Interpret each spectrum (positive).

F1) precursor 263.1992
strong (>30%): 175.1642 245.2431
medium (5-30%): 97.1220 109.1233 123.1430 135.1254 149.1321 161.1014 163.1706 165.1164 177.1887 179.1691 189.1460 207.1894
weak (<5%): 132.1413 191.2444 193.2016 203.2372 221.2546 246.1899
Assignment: The ion is C17H27O2+. This scan alone may not settle the call. Much of the strong signal is not assigned to this ion. Retention time: 19.6 min.

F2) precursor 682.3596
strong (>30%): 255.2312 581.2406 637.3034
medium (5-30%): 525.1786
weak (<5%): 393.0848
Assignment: Mass differences fit C2H7N to 637.3034. Candidate ion formulas, none certain: C31H56NO15+ (score 0.35, explains 100%). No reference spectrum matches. Retention time: 19.0 min.

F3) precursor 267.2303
strong (>30%): 249.2202 [C17H29O+ (H2O lost)]
medium (5-30%): 109.1270 123.0847 137.1236 151.1723 165.1710 169.1303 179.1895 183.1963 197.2084 211.1735 221.2716 231.2054
weak (<5%): 125.1308 141.0972 155.1037 193.2386 209.2114
Assignment: C17H31O2+; most likely C17H30O2 as [M+H]+. No structure assigned. Confidence 0.79. Retention time: 18.9 min.

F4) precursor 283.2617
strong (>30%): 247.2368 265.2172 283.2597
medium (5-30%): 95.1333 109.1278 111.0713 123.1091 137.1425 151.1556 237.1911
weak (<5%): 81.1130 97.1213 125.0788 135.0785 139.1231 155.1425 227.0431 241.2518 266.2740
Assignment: Ion formula probably C18H35O2+. Much of the strong signal is not assigned to this ion. Retention time: 19.3 min.

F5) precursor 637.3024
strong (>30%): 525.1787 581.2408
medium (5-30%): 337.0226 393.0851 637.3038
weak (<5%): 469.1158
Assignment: Mass differences fit C4H8 to 581.2408. Candidate ion formulas, none certain: C27H50NaO15+ (score 0.40, explains 100%). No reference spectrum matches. Retention time: 19.8 min.

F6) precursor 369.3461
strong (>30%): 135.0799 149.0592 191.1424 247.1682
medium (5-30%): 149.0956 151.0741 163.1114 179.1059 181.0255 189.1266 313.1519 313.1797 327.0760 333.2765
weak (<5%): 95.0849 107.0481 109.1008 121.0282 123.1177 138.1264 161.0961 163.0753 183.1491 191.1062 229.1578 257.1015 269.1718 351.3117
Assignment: Small ions: 163.1114 C11H15O+, 149.0956 C10H13O+, 135.0799 C9H11O+. No formula scored well. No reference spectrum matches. Retention time: 19.3 min.

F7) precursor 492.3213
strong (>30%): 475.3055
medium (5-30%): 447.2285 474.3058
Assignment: Ion formula probably C28H47NO4P+. This scan alone may not settle the call. Much of the strong signal is not assigned to this ion. Retention time: 19.5 min.

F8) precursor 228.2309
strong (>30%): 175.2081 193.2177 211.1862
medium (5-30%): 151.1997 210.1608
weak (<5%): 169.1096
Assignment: The ion is C14H30NO+. This scan alone may not settle the call. Retention time: 19.9 min.

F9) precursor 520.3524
strong (>30%): 363.1707 [C20H28O4P+] 419.2332 [C24H36O4P+]
medium (5-30%): 307.1084 [C16H20O4P+] 475.2961 [C28H44O4P+ (C2H7N lost)]
Assignment: C30H51NO4P+; most likely C30H47O4P as [M+NH4]+. No structure assigned. Confidence 0.75. Retention time: 19.7 min.
Possible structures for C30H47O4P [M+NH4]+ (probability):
- bis(2,4-ditert-butylphenyl) ethyl phosphate, CCOP(=O)(Oc1ccc(C(C)(C)C)cc1C(C)(C)C)Oc1ccc(C(C)(C)C)cc1C(C)(C)C 37%
- none of these 63%

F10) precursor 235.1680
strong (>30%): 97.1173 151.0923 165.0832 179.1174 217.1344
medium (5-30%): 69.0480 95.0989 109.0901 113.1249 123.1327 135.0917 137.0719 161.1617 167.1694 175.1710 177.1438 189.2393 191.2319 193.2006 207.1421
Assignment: The ion is C15H23O2+. This scan alone may not settle the call. Much of the strong signal is not assigned to this ion. Retention time: 18.9 min.

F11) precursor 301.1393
strong (>30%): 217.1578 [C15H21O+ (CHNaO3 lost)] 283.1781
medium (5-30%): 179.2078 189.1387 231.1953 243.3043 245.2610 255.2144
weak (<5%): 135.1469 137.1470 153.1383 161.1992 175.1460 191.2423 201.2527 203.1610 227.1512 240.2721
Assignment: Ion formula probably C16H22NaO4+. Confidence 0.68. Retention time: 18.9 min.
Possible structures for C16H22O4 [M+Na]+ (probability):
- MEHP, CCCCC(CC)COC(=O)c1ccccc1C(=O)O 7%
- Dibutyl phthalate, CCCCOC(=O)c1ccccc1C(=O)OCCCC 4%
- Diisobutyl phthalate, CC(C)COC(=O)c1ccccc1C(=O)OCC(C)C 3%
- none of these 86%

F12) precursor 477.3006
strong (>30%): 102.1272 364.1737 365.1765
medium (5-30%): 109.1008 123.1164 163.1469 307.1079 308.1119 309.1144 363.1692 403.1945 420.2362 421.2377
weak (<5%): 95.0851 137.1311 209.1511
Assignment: Mass differences fit C4H8 to 421.2377. Small ions: 123.1164 C9H15+, 109.1008 C8H13+, 102.1272 C6H16N+. No formula scored well. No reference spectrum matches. Retention time: 19.8 min.

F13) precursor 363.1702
strong (>30%): 251.0461 [C12H12O4P+] 307.1086 [C16H20O4P+ (C4H8 lost)]
medium (5-30%): 363.1712 [C20H28O4P+ (precursor)]
Assignment: C20H28O4P+; most likely C20H27O4P as [M+H]+. No structure assigned. Confidence 0.72. Retention time: 19.7 min.
Possible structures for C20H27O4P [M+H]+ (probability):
- bis(4-tert-butylphenyl) hydrogen phosphate, CC(C)(C)c1ccc(OP(=O)(O)Oc2ccc(C(C)(C)C)cc2)cc1 28%
- bis(2-tert-butylphenyl) hydrogen phosphate, CC(C)(C)c1ccccc1OP(=O)(O)Oc1ccccc1C(C)(C)C 8%
- none of these 64%

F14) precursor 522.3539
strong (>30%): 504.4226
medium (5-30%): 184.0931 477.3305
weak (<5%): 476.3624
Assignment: Ion formula probably C26H53NO7P+. This scan alone may not settle the call. Much of the strong signal is not assigned to this ion. Retention time: 19.9 min.

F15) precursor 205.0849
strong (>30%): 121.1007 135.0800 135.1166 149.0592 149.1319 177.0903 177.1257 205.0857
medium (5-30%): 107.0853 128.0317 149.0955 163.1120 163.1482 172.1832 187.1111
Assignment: The ion is C12H13O3+. Retention time: 19.4 min.

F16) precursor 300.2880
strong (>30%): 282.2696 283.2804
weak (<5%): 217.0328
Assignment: The ion is C18H38NO2+. Much of the strong signal is not assigned to this ion. Retention time: 19.5 min.

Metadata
Sample origin: Homo sapiens
MS platform: LTQ Orbitrap Velos
Preparation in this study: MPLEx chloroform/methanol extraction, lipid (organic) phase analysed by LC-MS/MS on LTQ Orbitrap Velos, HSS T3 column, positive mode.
Run details: treatment: icMERS-CoV infection; time: 24 h; method: lipidomics, positive mode, HSS T3 column, LTQ Orbitrap Velos; material: primary human microvascular endothelial cells; extract: MPLEx chloroform phase (lipids)
Title: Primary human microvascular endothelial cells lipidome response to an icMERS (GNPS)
